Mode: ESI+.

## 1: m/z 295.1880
DOMINANT: 295.1882 [C15H28NaO4+ (precursor)] | MAJOR: 263.2007 | MINOR: 93.0700 [C7H9+] 95.0855 [C7H11+] 119.0856 [C9H11+] 121.1010 [C9H13+] 133.1012 [C10H13+] 137.0962 [C9H13O+] 147.1167 [C11H15+] 151.1117 [C10H15O+]
The ion is C15H28NaO4+. Another ion of the same compound would help confirm this. Confidence 0.90. tR 23.2 min.

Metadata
Listed for the study as a whole: Synechococcus, environmental samples
MS platform: Q Exactive HF
Preparation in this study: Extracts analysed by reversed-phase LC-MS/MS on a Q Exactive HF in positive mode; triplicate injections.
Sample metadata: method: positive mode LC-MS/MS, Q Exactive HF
Project: DOM Interlab-LCMS 2021 - Lab24
Tags: InterLab Study, DOM
Accession: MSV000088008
